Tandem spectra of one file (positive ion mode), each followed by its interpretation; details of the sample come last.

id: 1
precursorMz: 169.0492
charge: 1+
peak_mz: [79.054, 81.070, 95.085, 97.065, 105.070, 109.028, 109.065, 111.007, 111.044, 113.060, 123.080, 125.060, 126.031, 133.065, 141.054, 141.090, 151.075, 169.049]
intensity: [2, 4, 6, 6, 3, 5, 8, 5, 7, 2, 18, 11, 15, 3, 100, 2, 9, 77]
Tentatively 2,6-Dimethoxyquinone, COC1=CC(=O)C=C(OC)C1=O (C8H8O4, [M+H]+). Likely class: Organooxygen compounds. (p = 0.66). Retention time: 1.3 min.
Candidates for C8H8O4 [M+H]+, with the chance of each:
2,6-Dimethoxyquinone, COC1=CC(=O)C=C(OC)C1=O: 66%
2,5-Dimethoxy-1,4-benzoquinone, COC1=CC(=O)C(OC)=CC1=O: 8%
4,5-dimethoxycyclohexa-3,5-diene-1,2-dione, COC1=CC(=O)C(=O)C=C1OC: 7%
3,5-dimethoxycyclohexa-3,5-diene-1,2-dione, COC1=CC(=O)C(=O)C(OC)=C1: 3%
other: 16%
Assigned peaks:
97.065 C6H9O+ (C2O3 lost)
109.028 C6H5O2+ (C2H4O2 lost)
111.007 C5H3O3+ (C3H6O lost)
111.044 C6H7O2+ (C2H2O2 lost)
125.060 C7H9O2+ (CO2 lost)
126.031 C6H6O3+•
141.054 C7H9O3+ (CO lost)
169.049 C8H9O4+ precursor

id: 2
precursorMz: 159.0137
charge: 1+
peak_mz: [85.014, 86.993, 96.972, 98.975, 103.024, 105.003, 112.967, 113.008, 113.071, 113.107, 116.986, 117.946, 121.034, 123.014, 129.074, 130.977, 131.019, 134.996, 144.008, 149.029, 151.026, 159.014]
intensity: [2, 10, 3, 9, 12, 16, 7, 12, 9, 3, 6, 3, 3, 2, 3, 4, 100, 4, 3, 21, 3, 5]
Neutral losses: CO to 131.019, CH2O2 to 113.008. Retention time: 0.5 min.

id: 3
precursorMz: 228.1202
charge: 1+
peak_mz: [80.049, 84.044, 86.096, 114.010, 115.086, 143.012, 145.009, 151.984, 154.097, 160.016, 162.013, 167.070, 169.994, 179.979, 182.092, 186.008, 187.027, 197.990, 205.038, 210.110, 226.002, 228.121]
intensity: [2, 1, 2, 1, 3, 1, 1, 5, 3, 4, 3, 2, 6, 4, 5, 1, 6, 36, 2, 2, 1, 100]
Ion formula C9H19NNaO4+; adduct and structure open. This ion alone may not settle the call. Retention time: 0.6 min.

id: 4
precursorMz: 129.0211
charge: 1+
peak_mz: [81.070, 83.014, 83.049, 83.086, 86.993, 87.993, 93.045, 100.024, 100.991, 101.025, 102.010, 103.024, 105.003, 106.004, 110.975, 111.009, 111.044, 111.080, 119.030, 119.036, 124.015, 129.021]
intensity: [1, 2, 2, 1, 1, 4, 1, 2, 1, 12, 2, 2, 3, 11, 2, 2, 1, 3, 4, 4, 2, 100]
Neutral losses: HCN to 102.010. Fragments with one fitting formula: 93.045 C5H5N2+. Retention time: 0.6 min.

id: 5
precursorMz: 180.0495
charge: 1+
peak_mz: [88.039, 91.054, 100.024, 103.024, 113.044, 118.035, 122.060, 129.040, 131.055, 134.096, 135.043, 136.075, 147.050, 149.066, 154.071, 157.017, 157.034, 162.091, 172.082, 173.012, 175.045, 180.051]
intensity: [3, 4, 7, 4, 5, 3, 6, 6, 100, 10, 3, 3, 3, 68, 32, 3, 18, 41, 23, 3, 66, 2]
Fragments with one fitting formula: 122.060 C7H8NO+. Retention time: 0.5 min.

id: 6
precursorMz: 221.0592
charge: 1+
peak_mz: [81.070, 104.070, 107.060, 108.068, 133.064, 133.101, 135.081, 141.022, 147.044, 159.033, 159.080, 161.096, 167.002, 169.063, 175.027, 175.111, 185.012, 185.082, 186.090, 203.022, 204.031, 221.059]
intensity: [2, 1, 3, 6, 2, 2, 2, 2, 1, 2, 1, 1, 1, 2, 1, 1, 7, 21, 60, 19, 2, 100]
Ion formula probably C10H10ClN4+. This scan alone may not settle the call. (p = 0.68). Retention time: 0.7 min.
Assigned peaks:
107.060 C6H7N2+ (C4H3ClN2 lost)
185.082 C10H9N4+ (HCl lost)
186.090 C10H10N4+•
221.059 C10H10ClN4+ precursor

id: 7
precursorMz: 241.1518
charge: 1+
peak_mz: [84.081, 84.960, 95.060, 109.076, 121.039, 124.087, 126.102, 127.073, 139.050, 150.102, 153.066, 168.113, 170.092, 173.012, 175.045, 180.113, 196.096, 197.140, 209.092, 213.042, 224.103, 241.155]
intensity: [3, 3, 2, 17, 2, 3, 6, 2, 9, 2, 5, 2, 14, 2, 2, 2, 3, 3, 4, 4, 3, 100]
Fragments with one fitting formula: 170.092 C7H12N3O2+, 168.113 C8H14N3O+, 84.081 C5H10N+. Commonly read as 84.081 (lysine or pipecolate immonium), though other structures fit. Retention time: 0.5 min.

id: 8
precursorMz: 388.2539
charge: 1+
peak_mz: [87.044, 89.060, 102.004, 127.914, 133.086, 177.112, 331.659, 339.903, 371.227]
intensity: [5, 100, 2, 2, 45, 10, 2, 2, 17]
[M+NH4]+ of C16H34O9, probably Octaethylene glycol, OCCOCCOCCOCCOCCOCCOCCOCCO. Likely class: Organooxygen compounds. (p = 0.90). Retention time: 1.4 min.
Candidates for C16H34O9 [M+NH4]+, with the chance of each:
Octaethylene glycol, OCCOCCOCCOCCOCCOCCOCCOCCO: 90%
other: 10%
Assigned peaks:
87.044 C4H7O2+
89.060 C4H9O2+ (*CCOCCO)
133.086 C6H13O3+ (*CCOCCOCCO)
177.112 C8H17O4+ (*CCOCCOCCOCCO)
371.227 C16H35O9+ (NH3 lost)

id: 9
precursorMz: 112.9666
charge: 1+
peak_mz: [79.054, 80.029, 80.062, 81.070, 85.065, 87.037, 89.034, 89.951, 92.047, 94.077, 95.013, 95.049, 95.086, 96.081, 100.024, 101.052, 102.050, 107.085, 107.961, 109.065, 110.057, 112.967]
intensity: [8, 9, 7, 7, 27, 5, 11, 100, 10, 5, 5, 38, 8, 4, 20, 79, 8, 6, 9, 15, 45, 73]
No annotation. Retention time: 0.8 min.

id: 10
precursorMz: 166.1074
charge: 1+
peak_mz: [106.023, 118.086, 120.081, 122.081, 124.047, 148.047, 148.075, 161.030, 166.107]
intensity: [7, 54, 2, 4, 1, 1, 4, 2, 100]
Tentatively 2-hydroxy-N,N-bis(2-hydroxyethyl)ethanamine oxide, [O-][N+](CCO)(CCO)CCO (C6H15NO4, [M+H]+). This scan alone may not settle the call. (p = 0.56). Retention time: 0.4 min.
Candidates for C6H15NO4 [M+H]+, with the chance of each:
2-hydroxy-N,N-bis(2-hydroxyethyl)ethanamine oxide, [O-][N+](CCO)(CCO)CCO: 56%
other: 44%
Assigned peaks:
118.086 C5H12NO2+ (CH4O2 lost)
122.081 C4H12NO3+ (C2H4O lost)
166.107 C6H16NO4+ precursor

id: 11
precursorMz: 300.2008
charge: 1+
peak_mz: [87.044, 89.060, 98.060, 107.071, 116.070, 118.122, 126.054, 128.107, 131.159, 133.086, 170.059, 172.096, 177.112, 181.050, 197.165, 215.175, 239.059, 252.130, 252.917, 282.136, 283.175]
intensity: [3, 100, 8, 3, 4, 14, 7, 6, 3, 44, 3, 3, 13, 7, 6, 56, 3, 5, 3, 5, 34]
[M+NH4]+ of C12H26O7, probably Hexaethylene glycol, OCCOCCOCCOCCOCCOCCO. (p = 0.89). Retention time: 1.5 min.
Candidates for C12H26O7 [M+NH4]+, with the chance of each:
Hexaethylene glycol, OCCOCCOCCOCCOCCOCCO: 89%
other: 11%
Assigned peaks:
89.060 C4H9O2+ (*CCOCCO)
133.086 C6H13O3+ (*CCOCCOCCO)
283.175 C12H27O7+ (NH3 lost)

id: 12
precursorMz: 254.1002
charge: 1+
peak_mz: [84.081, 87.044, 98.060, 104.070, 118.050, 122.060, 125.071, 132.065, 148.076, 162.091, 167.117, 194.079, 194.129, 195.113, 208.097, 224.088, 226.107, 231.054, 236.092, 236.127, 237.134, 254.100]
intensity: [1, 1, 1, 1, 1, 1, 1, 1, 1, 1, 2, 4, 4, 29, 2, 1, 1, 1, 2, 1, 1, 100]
Ion formula C10H17NNaO5+; adduct and structure open. This ion alone may not settle the call. Retention time: 0.5 min.

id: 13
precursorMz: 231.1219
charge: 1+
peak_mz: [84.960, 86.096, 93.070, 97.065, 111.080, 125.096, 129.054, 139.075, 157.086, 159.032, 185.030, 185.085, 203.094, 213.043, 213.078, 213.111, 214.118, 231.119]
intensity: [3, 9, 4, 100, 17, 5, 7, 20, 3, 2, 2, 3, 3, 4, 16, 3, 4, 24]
Ion formula probably C11H19O5+. The call may need more than this one scan. (p = 0.54). Retention time: 0.9 min.
Assigned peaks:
93.070 C7H9+ (C4H10O5 lost)
97.065 C6H9O+ (C5H10O4 lost)
111.080 C7H11O+ (C4H8O4 lost)
125.096 C8H13O+ (C3H6O4 lost)
129.054 C6H9O3+ (C5H10O2 lost)
139.075 C8H11O2+ (C3H8O3 lost)

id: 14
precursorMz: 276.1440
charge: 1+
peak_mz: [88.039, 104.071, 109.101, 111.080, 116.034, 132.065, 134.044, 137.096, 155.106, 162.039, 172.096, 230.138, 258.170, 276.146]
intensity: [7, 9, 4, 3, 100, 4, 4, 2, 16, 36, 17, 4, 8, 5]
C12H22NO6+; most likely C12H21NO6 as [M+H]+. No structure assigned. Likely class: Carboxylic acids and derivatives. (p = 0.87). Retention time: 1.5 min.
Assigned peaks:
88.039 C3H6NO2+ (C9H16O4 lost)
104.071 C4H10NO2+ (C8H12O4 lost)
116.034 C4H6NO3+ (C8H16O3 lost)
132.065 C5H10NO3+ (C7H12O3 lost)
155.106 C9H15O2+ (C3H7NO4 lost)
162.039 C5H8NO5+ (C7H14O lost)
172.096 C8H14NO3+ (C4H8O3 lost)
230.138 C11H20NO4+ (CH2O2 lost)
276.146 C12H22NO6+ precursor

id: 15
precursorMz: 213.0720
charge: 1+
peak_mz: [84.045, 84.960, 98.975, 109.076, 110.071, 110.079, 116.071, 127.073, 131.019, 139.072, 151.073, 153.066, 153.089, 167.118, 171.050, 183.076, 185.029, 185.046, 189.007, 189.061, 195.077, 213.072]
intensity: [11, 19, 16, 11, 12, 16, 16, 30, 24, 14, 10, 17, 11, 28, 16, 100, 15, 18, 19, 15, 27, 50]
Neutral losses: C2H2O3 to 139.072, C3H2O3 to 127.073. Retention time: 0.4 min.

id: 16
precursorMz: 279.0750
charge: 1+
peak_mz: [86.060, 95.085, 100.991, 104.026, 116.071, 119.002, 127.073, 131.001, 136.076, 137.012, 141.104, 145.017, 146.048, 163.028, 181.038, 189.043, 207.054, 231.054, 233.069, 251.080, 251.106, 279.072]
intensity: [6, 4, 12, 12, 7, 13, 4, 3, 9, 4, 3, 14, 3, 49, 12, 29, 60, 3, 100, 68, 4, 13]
Reads as metal adduct ion. (p = 0.60). Retention time: 0.6 min.

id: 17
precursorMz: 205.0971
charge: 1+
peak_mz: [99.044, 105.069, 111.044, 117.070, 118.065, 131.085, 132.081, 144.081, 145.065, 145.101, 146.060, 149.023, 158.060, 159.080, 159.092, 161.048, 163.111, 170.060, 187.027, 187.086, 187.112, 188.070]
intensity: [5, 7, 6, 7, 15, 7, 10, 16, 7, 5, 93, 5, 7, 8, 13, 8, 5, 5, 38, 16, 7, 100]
[M+H]+ of C11H12N2O2, probably Tryptophan, NC(Cc1c[nH]c2ccccc12)C(=O)O. Likely class: Indoles and derivatives. (p = 0.79). Retention time: 0.9 min.
Candidates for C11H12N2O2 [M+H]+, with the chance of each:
Tryptophan, NC(Cc1c[nH]c2ccccc12)C(=O)O: 79%
other: 21%
Assigned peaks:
99.044 C5H7O2+ (C6H6N2 lost)
105.069 C8H9+ (C3H4N2O2 lost)
111.044 C6H7O2+ (C5H6N2 lost)
117.070 C9H9+ (C2H4N2O2 lost)
118.065 C8H8N+ (*c1c[nH]c2ccccc12)
131.085 C10H11+ (CH2N2O2 lost)
132.081 C9H10N+ (*Cc1c[nH]c2ccccc12)
144.081 C10H10N+ (CH3NO2 lost)
145.065 C10H9O+ (CH4N2O lost)
146.060 C9H8NO+ (C2H5NO lost)
158.060 C10H8NO+ (CH5NO lost)
159.092 C10H11N2+ tryptophan immonium
170.060 C11H8NO+ (H2O + NH3 lost)
187.086 C11H11N2O+ (H2O lost)
188.070 C11H10NO2+ (NH3 lost)

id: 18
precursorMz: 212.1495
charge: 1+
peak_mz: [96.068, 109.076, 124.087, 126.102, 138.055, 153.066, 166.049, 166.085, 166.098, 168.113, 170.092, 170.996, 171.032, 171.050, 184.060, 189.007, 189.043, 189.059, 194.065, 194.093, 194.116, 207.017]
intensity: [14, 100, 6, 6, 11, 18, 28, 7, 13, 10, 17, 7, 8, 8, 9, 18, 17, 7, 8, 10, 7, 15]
Fragments with one fitting formula: 168.113 C8H14N3O+, 166.098 C8H12N3O+, 126.102 C6H12N3+, 124.087 C6H10N3+, 109.076 C6H9N2+. Retention time: 0.6 min.

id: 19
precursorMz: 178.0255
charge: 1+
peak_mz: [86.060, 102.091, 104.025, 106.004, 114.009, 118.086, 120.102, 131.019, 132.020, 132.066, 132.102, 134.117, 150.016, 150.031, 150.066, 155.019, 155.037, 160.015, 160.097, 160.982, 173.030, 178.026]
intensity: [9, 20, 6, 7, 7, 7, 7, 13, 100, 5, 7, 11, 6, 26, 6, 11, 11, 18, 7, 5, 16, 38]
Neutral losses: H2O to 160.015, CO to 150.031, CH2O2 to 132.020. Fragments with one fitting formula: 86.060 C4H8NO+. Retention time: 0.4 min.

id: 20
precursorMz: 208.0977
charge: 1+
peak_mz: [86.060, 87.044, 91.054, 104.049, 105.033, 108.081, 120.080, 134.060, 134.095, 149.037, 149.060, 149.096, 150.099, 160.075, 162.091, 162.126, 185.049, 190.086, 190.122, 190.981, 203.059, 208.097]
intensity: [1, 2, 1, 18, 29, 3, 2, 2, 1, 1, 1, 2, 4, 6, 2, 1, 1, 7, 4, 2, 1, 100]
Fragments with one fitting formula: 160.075 C10H10NO+, 149.096 C10H13O+, 120.080 C8H10N+, 108.081 C7H10N+, 104.049 C7H6N+, 87.044 C4H7O2+. Retention time: 1.2 min.

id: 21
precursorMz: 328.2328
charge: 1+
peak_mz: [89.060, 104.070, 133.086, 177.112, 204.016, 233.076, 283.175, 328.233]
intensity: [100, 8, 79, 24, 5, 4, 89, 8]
Tentatively CCOCCOCCOCCOCCOCCOCCO (C14H30O7, [M+NH4]+). Likely class: Organooxygen compounds. (p = 0.63). Retention time: 0.9 min.
Candidates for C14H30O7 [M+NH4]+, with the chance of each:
CCOCCOCCOCCOCCOCCOCCO: 63%
other: 37%
Assigned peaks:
89.060 C4H9O2+
133.086 C6H13O3+ (C8H21NO4 lost)
177.112 C8H17O4+ (C6H17NO3 lost)
283.175 C12H27O7+ (C2H7N lost)
328.233 C14H34NO7+ precursor

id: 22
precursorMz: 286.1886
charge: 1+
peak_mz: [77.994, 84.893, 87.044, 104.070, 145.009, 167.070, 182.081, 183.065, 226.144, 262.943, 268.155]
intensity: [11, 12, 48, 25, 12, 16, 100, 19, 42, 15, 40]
Unknown. Retention time: 1.2 min.

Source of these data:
Species named by the depositors: Homo sapiens
Acquired on: Q Exactive
Preparation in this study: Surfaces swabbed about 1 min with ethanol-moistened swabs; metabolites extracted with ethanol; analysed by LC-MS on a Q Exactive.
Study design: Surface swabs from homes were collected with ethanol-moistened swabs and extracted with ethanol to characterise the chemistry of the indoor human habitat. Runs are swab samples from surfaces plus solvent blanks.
Extract: ethanol
Material: surface swab
Setting: house
Project: Homechem LCMS data
Tags: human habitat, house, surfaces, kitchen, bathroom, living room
